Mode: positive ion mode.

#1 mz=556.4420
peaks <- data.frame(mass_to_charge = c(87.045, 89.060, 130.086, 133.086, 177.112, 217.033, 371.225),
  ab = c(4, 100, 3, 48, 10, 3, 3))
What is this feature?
[M+NH4]+ of C28H58O9; a weak lead is Octaethylene glycol monododecyl ether, CCCCCCCCCCCCOCCOCCOCCOCCOCCOCCOCCOCCO or something close to it. Likely class: Organooxygen compounds. Observed at 10.3 min.
Fragment ions: m/z 177.112 C8H17O4+ | m/z 133.086 C6H13O3+ | m/z 89.060 C4H9O2+
Structure candidates for C28H58O9 [M+NH4]+, most likely first: Octaethylene glycol monododecyl ether, CCCCCCCCCCCCOCCOCCOCCOCCOCCOCCOCCOCCO: 0.56 | not listed: 0.44

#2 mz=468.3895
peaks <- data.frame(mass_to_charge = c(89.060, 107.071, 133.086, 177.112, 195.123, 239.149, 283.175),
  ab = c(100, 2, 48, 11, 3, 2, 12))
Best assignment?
C24H54NO7+; most likely C24H50O7 as [M+NH4]+. No structure assigned. Likely class: Organooxygen compounds. Observed at 10.4 min.
Fragment ions: m/z 283.175 C12H27O7+
Structure candidates for C24H50O7 [M+NH4]+, most likely first: Hexaethylene glycol monododecyl ether, CCCCCCCCCCCCOCCOCCOCCOCCOCCOCCO: 0.15 | CCCCCCCCCCC(C)OCCOCCOCCOCCOCCOCCO (in silico): 0.05 | CCCCCCCC(CCCC)OCCOCCOCCOCCOCCOCCO: 0.04 | not listed: 0.76

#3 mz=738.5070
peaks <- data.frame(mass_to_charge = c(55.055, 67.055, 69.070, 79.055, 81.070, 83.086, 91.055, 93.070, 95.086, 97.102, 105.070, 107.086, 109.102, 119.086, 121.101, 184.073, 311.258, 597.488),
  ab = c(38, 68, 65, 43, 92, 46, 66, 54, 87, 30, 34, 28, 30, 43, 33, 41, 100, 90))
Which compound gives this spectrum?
The ion is C41H73NO8P+. Likely class: Glycerophospholipids. Observed at 10.4 min.
Fragment ions: m/z 184.073 C5H15NO4P+ | m/z 121.101 C9H13+ | m/z 119.086 C9H11+ | m/z 109.102 C8H13+ | m/z 107.086 C8H11+ | m/z 105.070 C8H9+ | m/z 97.102 C7H13+ | m/z 95.086 C7H11+ | m/z 93.070 C7H9+ | m/z 91.055 C7H7+ | m/z 83.086 C6H11+ | m/z 81.070 C6H9+ | m/z 79.055 C6H7+ | m/z 69.070 C5H9+ | m/z 67.055 C5H7+ | m/z 55.055 C4H7+

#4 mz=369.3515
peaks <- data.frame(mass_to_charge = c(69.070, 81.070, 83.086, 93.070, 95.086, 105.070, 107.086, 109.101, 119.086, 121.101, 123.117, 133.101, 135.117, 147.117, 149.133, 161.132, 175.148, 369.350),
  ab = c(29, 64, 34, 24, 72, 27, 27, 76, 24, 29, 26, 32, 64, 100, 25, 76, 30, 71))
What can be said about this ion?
Low-mass fragments fit 149.133 C11H17+, 135.117 C10H15+, 133.101 C10H13+, 123.117 C9H15+, 121.101 C9H13+, 119.086 C9H11+, 109.101 C8H13+, 107.086 C8H11+, 105.070 C8H9+, 95.086 C7H11+, 93.070 C7H9+, 83.086 C6H11+, 81.070 C6H9+, 69.070 C5H9+. Observed at 10.4 min.

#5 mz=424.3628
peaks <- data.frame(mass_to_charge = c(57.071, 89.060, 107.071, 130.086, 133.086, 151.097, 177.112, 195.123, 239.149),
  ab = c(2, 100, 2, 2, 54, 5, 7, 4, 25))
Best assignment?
Likely Laureth-5, CCCCCCCCCCCCOCCOCCOCCOCCOCCO or a close isomer (C22H46O6, [M+NH4]+). Likely class: Organooxygen compounds. Observed at 10.4 min.
Fragment ions: m/z 239.149 C10H23O6+ | m/z 195.123 C8H19O5+ | m/z 151.097 C6H15O4+
Structure candidates for C22H46O6 [M+NH4]+, most likely first: Laureth-5, CCCCCCCCCCCCOCCOCCOCCOCCOCCO: 0.49 | CCCCCCCCCCC(C)OCCOCCOCCOCCOCCO: 0.17 | CCCCCCCCCC(CC)OCCOCCOCCOCCOCCO: 0.09 | CCCCCCCC(CCCC)OCCOCCOCCOCCOCCO: 0.04 | not listed: 0.21

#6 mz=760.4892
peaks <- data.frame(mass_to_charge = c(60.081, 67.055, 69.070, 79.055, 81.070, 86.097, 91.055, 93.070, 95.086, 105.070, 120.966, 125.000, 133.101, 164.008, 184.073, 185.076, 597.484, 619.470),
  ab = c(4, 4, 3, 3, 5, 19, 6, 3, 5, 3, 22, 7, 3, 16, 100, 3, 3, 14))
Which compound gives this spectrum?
Best ion formula, uncertain: C41H72NNaO8P+. Likely class: Glycerophospholipids. Observed at 10.4 min.
Fragment ions: m/z 164.008 C2H8NNaO4P+ | m/z 95.086 C7H11+ | m/z 91.055 C7H7+ | m/z 86.097 C5H12N+ | m/z 81.070 C6H9+ | m/z 67.055 C5H7+

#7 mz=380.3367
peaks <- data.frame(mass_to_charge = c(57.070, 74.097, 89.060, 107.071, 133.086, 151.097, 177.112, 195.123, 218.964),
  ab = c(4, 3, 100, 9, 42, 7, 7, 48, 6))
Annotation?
[M+NH4]+ of C20H42O5; a weak lead is 3,6,9,12-Tetraoxatetracosan-1-ol, CCCCCCCCCCCCOCCOCCOCCOCCO or something close to it. Likely class: Organooxygen compounds. Observed at 10.4 min.
Fragment ions: m/z 195.123 C8H19O5+ | m/z 151.097 C6H15O4+ | m/z 107.071 C4H11O3+ | m/z 57.070 C4H9+
Structure candidates for C20H42O5 [M+NH4]+, most likely first: 3,6,9,12-Tetraoxatetracosan-1-ol, CCCCCCCCCCCCOCCOCCOCCOCCO: 0.69 | 2-[2-[2-(2-dodecan-2-yloxyethoxy)ethoxy]ethoxy]ethanol, CCCCCCCCCCC(C)OCCOCCOCCOCCO: 0.09 | 2-[2-[2-(2-dodecan-3-yloxyethoxy)ethoxy]ethoxy]ethanol, CCCCCCCCCC(CC)OCCOCCOCCOCCO: 0.06 | not listed: 0.16

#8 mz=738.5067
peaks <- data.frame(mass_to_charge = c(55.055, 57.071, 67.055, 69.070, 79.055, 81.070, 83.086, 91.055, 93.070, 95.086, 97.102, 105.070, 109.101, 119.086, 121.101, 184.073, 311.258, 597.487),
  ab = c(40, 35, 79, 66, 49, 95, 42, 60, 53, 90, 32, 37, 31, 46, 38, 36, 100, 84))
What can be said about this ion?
The ion is C41H73NO8P+. Likely class: Glycerophospholipids. Observed at 10.5 min.
Fragment ions: m/z 184.073 C5H15NO4P+ | m/z 121.101 C9H13+ | m/z 119.086 C9H11+ | m/z 109.101 C8H13+ | m/z 105.070 C8H9+ | m/z 97.102 C7H13+ | m/z 95.086 C7H11+ | m/z 93.070 C7H9+ | m/z 91.055 C7H7+ | m/z 83.086 C6H11+ | m/z 81.070 C6H9+ | m/z 79.055 C6H7+ | m/z 69.070 C5H9+ | m/z 67.055 C5H7+ | m/z 57.071 C4H9+ | m/z 55.055 C4H7+

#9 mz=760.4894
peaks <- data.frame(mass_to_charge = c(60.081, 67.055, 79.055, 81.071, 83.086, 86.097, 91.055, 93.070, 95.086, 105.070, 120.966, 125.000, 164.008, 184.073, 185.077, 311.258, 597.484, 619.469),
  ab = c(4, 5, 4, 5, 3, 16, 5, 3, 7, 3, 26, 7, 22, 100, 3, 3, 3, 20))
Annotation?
Best ion formula, uncertain: C41H72NNaO8P+. Likely class: Glycerophospholipids. Observed at 10.6 min.
Fragment ions: m/z 164.008 C2H8NNaO4P+ | m/z 95.086 C7H11+ | m/z 91.055 C7H7+ | m/z 86.097 C5H12N+ | m/z 81.071 C6H9+ | m/z 67.055 C5H7+

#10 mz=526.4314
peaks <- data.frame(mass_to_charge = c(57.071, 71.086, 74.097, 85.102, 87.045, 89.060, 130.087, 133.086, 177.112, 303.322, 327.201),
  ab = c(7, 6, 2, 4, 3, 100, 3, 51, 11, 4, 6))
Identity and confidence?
[M+NH4]+ of C27H56O8; a weak lead is CCCCCCCCCCCCCOCCOCCOCCOCCOCCOCCOCCO or something close to it. Likely class: Organooxygen compounds. Observed at 10.7 min.
Fragment ions: m/z 71.086 C5H11+ | m/z 57.071 C4H9+
Structure candidates for C27H56O8 [M+NH4]+, most likely first: CCCCCCCCCCCCCOCCOCCOCCOCCOCCOCCOCCO: 0.69 | CC(C)CCCCCCCCCCOCCOCCOCCOCCOCCOCCOCCO: 0.04 | not listed: 0.27

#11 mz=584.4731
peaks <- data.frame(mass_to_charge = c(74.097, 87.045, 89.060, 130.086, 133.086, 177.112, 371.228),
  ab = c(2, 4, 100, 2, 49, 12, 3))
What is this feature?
[M+NH4]+ of C30H62O9; a weak lead is CCCCCCCCCCCCCCOCCOCCOCCOCCOCCOCCOCCOCCO or something close to it. Likely class: Organooxygen compounds. Observed at 10.8 min.
Fragment ions: m/z 177.112 C8H17O4+ | m/z 133.086 C6H13O3+ | m/z 89.060 C4H9O2+ | m/z 87.045 C4H7O2+
Structure candidates for C30H62O9 [M+NH4]+, most likely first: CCCCCCCCCCCCCCOCCOCCOCCOCCOCCOCCOCCOCCO: 0.60 | not listed: 0.40

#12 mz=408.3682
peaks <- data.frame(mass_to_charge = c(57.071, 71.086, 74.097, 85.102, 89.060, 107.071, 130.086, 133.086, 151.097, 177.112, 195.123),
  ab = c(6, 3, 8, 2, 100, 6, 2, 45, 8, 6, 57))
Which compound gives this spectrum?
[M+NH4]+ of C22H46O5; a weak lead is 2-[2-[2-(2-tetradecoxyethoxy)ethoxy]ethoxy]ethanol, CCCCCCCCCCCCCCOCCOCCOCCOCCO or something close to it. Likely class: Organooxygen compounds. Observed at 10.9 min.
Fragment ions: m/z 195.123 C8H19O5+ | m/z 151.097 C6H15O4+ | m/z 107.071 C4H11O3+ | m/z 57.071 C4H9+
Structure candidates for C22H46O5 [M+NH4]+, most likely first: 2-[2-[2-(2-tetradecoxyethoxy)ethoxy]ethoxy]ethanol, CCCCCCCCCCCCCCOCCOCCOCCOCCO: 0.65 | not listed: 0.35

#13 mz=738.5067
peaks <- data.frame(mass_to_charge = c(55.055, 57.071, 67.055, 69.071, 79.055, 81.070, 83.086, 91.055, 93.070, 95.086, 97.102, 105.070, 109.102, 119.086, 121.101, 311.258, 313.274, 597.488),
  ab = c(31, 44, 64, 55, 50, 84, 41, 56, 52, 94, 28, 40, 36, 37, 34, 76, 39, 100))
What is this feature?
The ion is C41H73NO8P+. Likely class: Glycerophospholipids. Observed at 10.9 min.
Fragment ions: m/z 311.258 C19H35O3+ | m/z 121.101 C9H13+ | m/z 119.086 C9H11+ | m/z 109.102 C8H13+ | m/z 105.070 C8H9+ | m/z 97.102 C7H13+ | m/z 95.086 C7H11+ | m/z 93.070 C7H9+ | m/z 91.055 C7H7+ | m/z 83.086 C6H11+ | m/z 81.070 C6H9+ | m/z 79.055 C6H7+ | m/z 69.071 C5H9+ | m/z 67.055 C5H7+ | m/z 57.071 C4H9+ | m/z 55.055 C4H7+

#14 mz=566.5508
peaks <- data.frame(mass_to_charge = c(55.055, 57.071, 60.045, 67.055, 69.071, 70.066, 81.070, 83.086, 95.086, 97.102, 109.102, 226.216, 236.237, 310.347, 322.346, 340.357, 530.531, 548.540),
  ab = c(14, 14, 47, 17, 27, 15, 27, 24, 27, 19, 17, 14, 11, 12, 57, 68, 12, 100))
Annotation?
Likely the lipid Cer 36:1;O2 (C36H71NO3, [M+H]+). Observed at 10.9 min.
Fragment ions: m/z 548.540 C36H70NO2+ | m/z 530.531 C36H68NO+ | m/z 226.216 C14H28NO+ | m/z 109.102 C8H13+ | m/z 97.102 C7H13+ | m/z 95.086 C7H11+ | m/z 83.086 C6H11+ | m/z 81.070 C6H9+ | m/z 70.066 C4H8N+ | m/z 69.071 C5H9+ | m/z 67.055 C5H7+ | m/z 60.045 C2H6NO+ | m/z 57.071 C4H9+ | m/z 55.055 C4H7+

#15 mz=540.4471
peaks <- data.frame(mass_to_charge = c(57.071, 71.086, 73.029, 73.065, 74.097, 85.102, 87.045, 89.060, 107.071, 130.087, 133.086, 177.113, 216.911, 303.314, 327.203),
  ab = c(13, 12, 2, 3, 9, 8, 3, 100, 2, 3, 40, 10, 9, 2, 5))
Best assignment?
[M+NH4]+ of C28H58O8; a weak lead is CCCCCCCCCCCCCCOCCOCCOCCOCCOCCOCCOCCO or something close to it. Likely class: Organooxygen compounds. Observed at 10.9 min.
Fragment ions: m/z 327.203 C14H31O8+ | m/z 85.102 C6H13+ | m/z 71.086 C5H11+ | m/z 57.071 C4H9+
Structure candidates for C28H58O8 [M+NH4]+, most likely first: CCCCCCCCCCCCCCOCCOCCOCCOCCOCCOCCOCCO: 0.60 | not listed: 0.40

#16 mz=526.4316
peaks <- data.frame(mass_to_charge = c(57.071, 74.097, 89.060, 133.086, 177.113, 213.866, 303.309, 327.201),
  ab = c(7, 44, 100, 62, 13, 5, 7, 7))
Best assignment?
Best ion formula, uncertain: C27H60NO8+. Likely class: Organooxygen compounds. Observed at 11.1 min.
Fragment ions: m/z 57.071 C4H9+

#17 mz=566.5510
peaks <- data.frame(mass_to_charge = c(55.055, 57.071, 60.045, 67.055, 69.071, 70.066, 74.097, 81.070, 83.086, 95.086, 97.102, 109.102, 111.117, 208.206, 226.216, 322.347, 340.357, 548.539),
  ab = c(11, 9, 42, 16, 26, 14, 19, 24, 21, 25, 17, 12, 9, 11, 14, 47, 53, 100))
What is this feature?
The ion is C36H72NO3+. Likely class: Sphingolipids. Observed at 11.1 min.
Fragment ions: m/z 208.206 C14H26N+ | m/z 111.117 C8H15+ | m/z 109.102 C8H13+ | m/z 97.102 C7H13+ | m/z 95.086 C7H11+ | m/z 83.086 C6H11+ | m/z 81.070 C6H9+ | m/z 74.097 C4H12N+ | m/z 70.066 C4H8N+ | m/z 69.071 C5H9+ | m/z 67.055 C5H7+ | m/z 60.045 C2H6NO+ | m/z 57.071 C4H9+ | m/z 55.055 C4H7+

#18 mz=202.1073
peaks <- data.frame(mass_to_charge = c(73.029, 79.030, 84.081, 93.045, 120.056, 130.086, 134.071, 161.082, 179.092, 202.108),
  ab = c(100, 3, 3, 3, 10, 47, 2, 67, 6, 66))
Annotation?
The ion is C9H16NO4+. Likely class: Carboxylic acids and derivatives. A better scan would help confirm this. Observed at 11.2 min.
Fragment ions: m/z 202.108 C9H16NO4+ (precursor) | m/z 161.082 C7H13O4+ | m/z 130.086 C6H12NO2+ | m/z 73.029 C3H5O2+

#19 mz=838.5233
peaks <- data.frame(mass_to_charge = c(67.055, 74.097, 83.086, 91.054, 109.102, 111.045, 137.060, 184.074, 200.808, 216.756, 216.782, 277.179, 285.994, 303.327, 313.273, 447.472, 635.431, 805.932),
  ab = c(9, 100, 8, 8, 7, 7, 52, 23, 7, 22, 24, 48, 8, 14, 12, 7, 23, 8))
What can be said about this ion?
Low-mass fragments fit 111.045 C6H7O2+, 91.054 C7H7+, 83.086 C6H11+, 74.097 C4H12N+, 67.055 C5H7+. Observed at 11.2 min.

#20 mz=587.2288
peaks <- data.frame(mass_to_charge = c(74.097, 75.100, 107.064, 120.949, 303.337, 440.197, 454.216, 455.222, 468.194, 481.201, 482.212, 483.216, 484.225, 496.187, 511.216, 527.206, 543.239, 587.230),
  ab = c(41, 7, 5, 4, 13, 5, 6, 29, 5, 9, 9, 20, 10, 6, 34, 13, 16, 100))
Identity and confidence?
Best ion formula, uncertain: C35H31N4O5+. A better scan would help confirm this. Observed at 11.3 min.

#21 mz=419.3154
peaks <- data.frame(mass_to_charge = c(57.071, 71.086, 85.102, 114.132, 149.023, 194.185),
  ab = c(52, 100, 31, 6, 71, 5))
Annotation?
C26H43O4+; most likely C26H42O4 as [M+H]+. No structure assigned. Likely class: Benzene and substituted derivatives. Observed at 11.6 min.
Fragment ions: m/z 149.023 C8H5O3+ | m/z 85.102 C6H13+ | m/z 71.086 C5H11+ | m/z 57.071 C4H9+
Structure candidates for C26H42O4 [M+H]+, most likely first: Diisononyl phthalate, CC(C)CCCCCCOC(=O)c1ccccc1C(=O)OCCCCCCC(C)C: 0.30 | Bis(3,5,5-trimethylhexyl) phthalate, CC(CCOC(=O)c1ccccc1C(=O)OCCC(C)CC(C)(C)C)CC(C)(C)C: 0.05 | bis(2,4-dimethylheptyl) benzene-1,2-dicarboxylate, CCCC(C)CC(C)COC(=O)c1ccccc1C(=O)OCC(C)CC(C)CCC: 0.03 | not listed: 0.62

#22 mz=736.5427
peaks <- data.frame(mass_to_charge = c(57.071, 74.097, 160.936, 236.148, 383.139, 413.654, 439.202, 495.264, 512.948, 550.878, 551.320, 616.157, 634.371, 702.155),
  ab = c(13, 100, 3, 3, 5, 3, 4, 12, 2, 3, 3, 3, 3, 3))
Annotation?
Low-mass fragments fit 74.097 C4H12N+, 57.071 C4H9+. Observed at 11.6 min.

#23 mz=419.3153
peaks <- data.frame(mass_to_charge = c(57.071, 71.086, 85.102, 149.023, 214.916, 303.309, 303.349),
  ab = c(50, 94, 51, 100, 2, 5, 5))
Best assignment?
C26H43O4+; most likely C26H42O4 as [M+H]+. No structure assigned. Likely class: Benzene and substituted derivatives. Observed at 11.7 min.
Fragment ions: m/z 149.023 C8H5O3+ | m/z 85.102 C6H13+ | m/z 71.086 C5H11+ | m/z 57.071 C4H9+
Structure candidates for C26H42O4 [M+H]+, most likely first: Diisononyl phthalate, CC(C)CCCCCCOC(=O)c1ccccc1C(=O)OCCCCCCC(C)C: 0.30 | Bis(3,5,5-trimethylhexyl) phthalate, CC(CCOC(=O)c1ccccc1C(=O)OCCC(C)CC(C)(C)C)CC(C)(C)C: 0.05 | bis(2,4-dimethylheptyl) benzene-1,2-dicarboxylate, CCCC(C)CC(C)COC(=O)c1ccccc1C(=O)OCC(C)CC(C)CCC: 0.03 | not listed: 0.62

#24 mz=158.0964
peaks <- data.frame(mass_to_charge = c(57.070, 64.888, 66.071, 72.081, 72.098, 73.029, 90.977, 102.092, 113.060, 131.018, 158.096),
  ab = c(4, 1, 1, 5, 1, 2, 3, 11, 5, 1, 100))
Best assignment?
Low-mass fragments fit 57.070 C4H9+. Observed at 12.1 min.

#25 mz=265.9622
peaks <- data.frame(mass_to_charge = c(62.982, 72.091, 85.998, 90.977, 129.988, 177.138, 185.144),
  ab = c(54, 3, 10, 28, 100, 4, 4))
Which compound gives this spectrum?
Likely inorganic or metal-containing ion. Observed at 12.2 min.

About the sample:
Organism: Porphyra
MS platform: Q Exactive HF
Preparation in this study: Seawater extracted on PPL solid phase cartridges; algal tissue extracts; LC-MS/MS on Q Exactive HF.
This injection: setting: kelp forest site 2; material: algal tissue extract
Data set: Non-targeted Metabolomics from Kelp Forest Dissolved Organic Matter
